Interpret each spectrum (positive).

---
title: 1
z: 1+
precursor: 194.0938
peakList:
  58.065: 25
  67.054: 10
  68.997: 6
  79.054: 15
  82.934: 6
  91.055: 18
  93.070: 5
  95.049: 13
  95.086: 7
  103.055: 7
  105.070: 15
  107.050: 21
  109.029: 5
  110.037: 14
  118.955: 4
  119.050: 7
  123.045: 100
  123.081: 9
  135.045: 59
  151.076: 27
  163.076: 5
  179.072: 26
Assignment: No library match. No formula scored well. Small ions: 105.070 C8H9+, 95.086 C7H11+, 95.049 C6H7O+, 91.055 C7H7+, 79.054 C6H7+, 67.054 C5H7+, 58.065 C3H8N+. Possible markers: 91.055 (benzyl or tropylium). RT 7.2 min.

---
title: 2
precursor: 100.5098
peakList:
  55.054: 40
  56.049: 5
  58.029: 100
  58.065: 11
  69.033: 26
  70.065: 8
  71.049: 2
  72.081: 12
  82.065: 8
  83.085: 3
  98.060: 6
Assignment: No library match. No formula scored well. RT 6.9 min.

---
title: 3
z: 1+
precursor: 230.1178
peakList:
  68.050: 33  # C4H6N+
  79.041: 5
  96.045: 45  # C5H6NO+
  98.061: 8  # C5H8NO+
  133.065: 46  # C9H9O+ loss of C5H7NO
  161.061: 100
  216.210: 6
Assignment: C14H16NO2+; most likely C14H15NO2 as [M+H]+. No structure assigned. A better scan would help confirm this. RT 7.6 min.

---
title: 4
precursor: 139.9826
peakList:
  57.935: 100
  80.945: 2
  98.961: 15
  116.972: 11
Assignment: Reads as inorganic or metal-containing ion. RT 7.6 min.

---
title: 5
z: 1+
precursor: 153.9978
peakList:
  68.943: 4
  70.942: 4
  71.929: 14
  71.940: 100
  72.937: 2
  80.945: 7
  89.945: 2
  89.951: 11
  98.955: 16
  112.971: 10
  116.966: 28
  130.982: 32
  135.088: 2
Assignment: Reads as inorganic or metal-containing ion. RT 6.9 min.

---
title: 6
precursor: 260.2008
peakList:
  57.070: 3
  68.049: 11  # C4H6N+
  81.070: 4  # C6H9+
  95.086: 4  # C7H11+
  96.044: 29  # C5H6NO+
  98.060: 39  # C5H8NO+
  105.070: 8  # C8H9+
  107.085: 9  # C8H11+
  117.070: 4
  119.085: 6  # C9H11+
  121.065: 4
  121.102: 4  # C9H13+
  131.086: 7  # C10H11+
  145.101: 22  # C11H13+
  148.052: 6
  159.117: 28  # C12H15+
  160.051: 5
  163.075: 28
  173.133: 5
  176.046: 5
  191.070: 100
  201.164: 25  # C15H21+ loss of C2H5NO
Assignment: Ion formula probably C17H26NO+. RT 7.3 min.

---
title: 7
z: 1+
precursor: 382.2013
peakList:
  95.085: 3
  105.070: 12  # C8H9+
  107.085: 4  # C8H11+
  117.070: 4  # C9H9+
  119.085: 12  # C9H11+
  131.085: 6  # C10H11+
  138.018: 5  # C6H4NO3+
  143.085: 3
  145.101: 19  # C11H13+
  147.117: 100  # C11H15+
  149.133: 3
  157.101: 7  # C12H13+
  159.117: 31  # C12H15+
  173.131: 3
  178.049: 3
  199.149: 5  # C15H19+
  201.164: 5  # C15H21+
  213.164: 4
  215.070: 8  # C13H11O3+
  215.179: 4  # C16H23+
  243.175: 8
  294.185: 5  # C20H24NO+ loss of C3H4O3
Assignment: Ion formula probably C23H28NO4+. RT 7.2 min.

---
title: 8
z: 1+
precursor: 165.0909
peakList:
  55.018: 9  # C3H3O+
  65.039: 4
  77.039: 5  # C6H5+ loss of C4H8O2
  79.054: 44  # C6H7+ loss of C4H6O2
  81.070: 3
  91.055: 5  # C7H7+ loss of C3H6O2
  94.042: 10  # C6H6O+•
  95.049: 19  # C6H7O+ loss of C4H6O
  103.055: 22  # C8H7+ loss of C2H6O2
  105.034: 5  # C7H5O+ loss of C3H8O
  105.070: 100  # C8H9+ loss of C2H4O2
  107.050: 3
  109.065: 5  # C7H9O+ loss of C3H4O
  111.044: 4
  122.037: 14  # C7H6O2+•
  124.053: 3
  133.029: 28
  133.065: 15  # C9H9O+ loss of CH4O
  137.060: 50
Assignment: [M+H]+ of C10H12O2; a weak lead is Isoeugenol, CC=Cc1ccc(O)c(OC)c1 or something close to it. Likely class: Phenols. RT 6.9 min.
Candidates for C10H12O2 [M+H]+, with the chance of each: Isoeugenol, CC=Cc1ccc(O)c(OC)c1 (0.17); 2-methoxy-5-[(E)-prop-1-enyl]phenol, CC=Cc1ccc(OC)c(O)c1 (0.07); other (0.76)

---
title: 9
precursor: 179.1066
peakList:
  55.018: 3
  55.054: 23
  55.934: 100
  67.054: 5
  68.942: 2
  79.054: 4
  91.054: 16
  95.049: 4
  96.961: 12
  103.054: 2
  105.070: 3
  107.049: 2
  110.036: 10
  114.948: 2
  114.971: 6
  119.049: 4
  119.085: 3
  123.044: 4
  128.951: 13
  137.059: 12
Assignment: Ion formula probably C11H15O2+. Much of the strong signal is not assigned to this ion. RT 6.9 min.

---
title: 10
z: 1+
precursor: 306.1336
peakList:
  70.065: 14  # C4H8N+
  98.060: 23  # C5H8NO+
  128.141: 5
  192.042: 7
  220.037: 71  # C11H8O5+•
  235.060: 100  # C12H11O5+ loss of C4H9N
Assignment: [M+H]+ of C16H19NO5; a weak lead is COc1c(C=CC(=O)N2CCCC2)cc2c(c1OC)OCO2 or something close to it. RT 7.0 min.
Candidates for C16H19NO5 [M+H]+, with the chance of each: COc1c(C=CC(=O)N2CCCC2)cc2c(c1OC)OCO2 (0.29); COc1cc(C=CC(=O)N2CCCC2)c(OC)c2c1OCO2 (0.29); other (0.42)

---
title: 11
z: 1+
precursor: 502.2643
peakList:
  81.069: 2
  85.028: 5  # C4H5O2+
  95.085: 5  # C7H11+
  97.028: 4
  107.085: 5  # C8H11+
  119.085: 3
  121.101: 4
  131.086: 3
  133.101: 4
  145.101: 15  # C11H13+
  147.116: 6  # C11H15+
  159.116: 10  # C12H15+
  173.133: 3
  201.163: 100  # C15H21+
  203.180: 4  # C15H23+
  289.169: 3
  308.176: 2
  316.932: 2
Assignment: C24H40NO10+; most likely C24H36O10 as [M+NH4]+. No structure assigned. Likely class: Prenol lipids. RT 6.8 min.

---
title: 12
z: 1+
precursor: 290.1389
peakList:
  69.070: 11  # C5H9+
  84.080: 9  # C5H10N+
  112.075: 21  # C6H10NO+
  161.059: 7  # C10H9O2+
  162.031: 7
  165.056: 6
  175.039: 6  # C10H7O3+
  180.925: 5
  190.026: 28  # C10H6O4+•
  205.050: 100  # C11H9O4+ loss of C5H11N
Assignment: [M+H]+ of C16H19NO4; a weak lead is COc1cc2c(cc1C=CC(=O)N1CCCCC1)OCO2 or something close to it. RT 7.0 min.
Candidates for C16H19NO4 [M+H]+, with the chance of each: COc1cc2c(cc1C=CC(=O)N1CCCCC1)OCO2 (0.40); COc1cc(C=CC(=O)N2CCCCC2)cc2c1OCO2 (0.04); other (0.56)

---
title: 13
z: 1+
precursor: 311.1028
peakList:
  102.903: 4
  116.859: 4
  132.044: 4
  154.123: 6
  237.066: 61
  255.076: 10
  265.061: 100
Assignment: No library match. Candidate ion formulas, none certain: C17H15N2O4+ 0.87. If right, neutral C17H14N2O4, [M+H]+. Under C17H15N2O4+: main product ions: 265.061 C15H9N2O3+, 255.076 C14H11N2O3+, 237.066 C14H9N2O2+, 132.044 C8H6NO+. Losses from the precursor: C2H6O to 265.061. RT 6.2 min.

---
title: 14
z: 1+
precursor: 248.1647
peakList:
  57.070: 16  # C4H9+
  86.060: 38  # C4H8NO+
  107.049: 100  # C7H7O+
  146.047: 6
Assignment: C15H22NO2+; most likely C15H21NO2 as [M+H]+. No structure assigned. RT 7.4 min.
Candidates for C15H21NO2 [M+H]+, with the chance of each: CCCC(Cc1ccccc1O)N1CCCC1=O (in silico) (0.07); N-[(4-butoxyphenyl)methyl]cyclopropanecarboxamide, CCCCOc1ccc(CNC(=O)C2CC2)cc1 (0.06); N-[(4-propan-2-yloxyphenyl)methyl]cyclobutanecarboxamide, CC(C)Oc1ccc(CNC(=O)C2CCC2)cc1 (0.05); other (0.82)

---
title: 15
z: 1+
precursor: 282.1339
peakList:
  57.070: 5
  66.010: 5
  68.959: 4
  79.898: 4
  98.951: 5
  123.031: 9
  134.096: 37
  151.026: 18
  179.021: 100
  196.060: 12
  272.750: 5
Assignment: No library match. Candidate ion formulas, none certain: C14H20NO5+ 0.89. Under C14H20NO5+: assigned ions: 196.060 C9H10NO4+, 134.096 C9H12N+, 57.070 C4H9+. RT 6.9 min.

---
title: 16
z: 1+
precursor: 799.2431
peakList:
  119.049: 5  # C8H7O+
  124.068: 5
  139.831: 4
  145.064: 6  # C10H9O+
  147.044: 12  # C9H7O2+
  175.039: 44  # C10H7O3+
  207.043: 8
  207.065: 100  # C11H11O4+
  217.049: 7  # C12H9O4+
  309.077: 7
  327.085: 20  # C18H15O6+
  339.087: 12  # C19H15O6+
  351.086: 23  # C20H15O6+
  363.086: 10  # C21H15O6+
  393.097: 10  # C22H17O7+
  395.114: 22
  407.112: 7  # C23H19O7+
  413.123: 9  # C22H21O8+
  419.112: 10  # C24H19O7+
  455.134: 15  # C24H23O9+
  473.145: 5  # C24H25O10+
Assignment: Ion formula probably C39H43O18+. RT 6.7 min.

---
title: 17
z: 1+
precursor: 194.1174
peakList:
  58.065: 50  # C3H8N+
  82.933: 10
  88.952: 3
  94.941: 3
  107.049: 36  # C7H7O+ loss of C4H9NO
  118.954: 6
  135.044: 100  # C8H7O2+ loss of C3H9N
Assignment: [M]+ of C11H16NO2; a weak lead is (4-carboxyphenyl)methyl-trimethylazanium, C[N+](C)(C)Cc1ccc(C(=O)O)cc1 or something close to it. RT 7.4 min.
Candidates for C11H16NO2 [M]+, with the chance of each: (4-carboxyphenyl)methyl-trimethylazanium, C[N+](C)(C)Cc1ccc(C(=O)O)cc1 (0.48); (3-carboxyphenyl)methyl-trimethylazanium, C[N+](C)(C)Cc1cccc(C(=O)O)c1 (0.06); other (0.46)

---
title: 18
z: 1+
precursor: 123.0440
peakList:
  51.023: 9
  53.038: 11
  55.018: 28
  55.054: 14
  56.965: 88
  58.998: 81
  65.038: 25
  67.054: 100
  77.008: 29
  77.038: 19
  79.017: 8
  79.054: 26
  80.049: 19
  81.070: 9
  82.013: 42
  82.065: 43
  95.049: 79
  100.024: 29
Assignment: The ion is C7H7O2+. May be an in-source fragment. RT 6.7 min.

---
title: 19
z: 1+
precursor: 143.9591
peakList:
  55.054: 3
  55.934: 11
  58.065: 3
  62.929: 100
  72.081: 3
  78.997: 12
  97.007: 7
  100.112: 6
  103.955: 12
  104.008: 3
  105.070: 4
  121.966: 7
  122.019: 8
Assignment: Reads as inorganic or metal-containing ion. RT 6.3 min.

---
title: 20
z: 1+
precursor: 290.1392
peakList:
  63.926: 4
  69.069: 16  # C5H9+
  84.080: 8  # C5H10N+
  101.859: 5
  109.961: 5
  112.075: 23  # C6H10NO+
  161.059: 9  # C10H9O2+
  175.039: 6  # C10H7O3+
  190.026: 33  # C10H6O4+•
  205.050: 100  # C11H9O4+ loss of C5H11N
Assignment: [M+H]+ of C16H19NO4; a weak lead is COc1cc2c(cc1C=CC(=O)N1CCCCC1)OCO2 or something close to it. RT 7.7 min.
Candidates for C16H19NO4 [M+H]+, with the chance of each: COc1cc2c(cc1C=CC(=O)N1CCCCC1)OCO2 (0.40); COc1cc(C=CC(=O)N2CCCCC2)cc2c1OCO2 (0.04); other (0.56)

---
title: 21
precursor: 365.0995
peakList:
  67.054: 8  # C5H7+
  95.049: 20  # C6H7O+
  105.033: 100  # C7H5O+
  123.044: 27  # C7H7O2+
Assignment: Ion formula probably C19H18NaO6+. RT 7.8 min.

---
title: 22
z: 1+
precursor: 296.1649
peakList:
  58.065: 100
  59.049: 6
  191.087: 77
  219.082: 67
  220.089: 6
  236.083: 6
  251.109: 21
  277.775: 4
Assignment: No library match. No formula scored well. Small ions: 59.049 C3H7O+, 58.065 C3H8N+. RT 6.3 min.

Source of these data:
Organism or sample type: Piper
MS platform: Orbitrap ID-X
Preparation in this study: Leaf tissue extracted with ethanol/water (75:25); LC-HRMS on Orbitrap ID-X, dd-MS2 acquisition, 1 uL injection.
Material: leaf
Method: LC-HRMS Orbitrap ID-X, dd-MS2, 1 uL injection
Extract: ethanol/water 75:25
Project: Piper Plants LC-HRMS Screening
Keywords: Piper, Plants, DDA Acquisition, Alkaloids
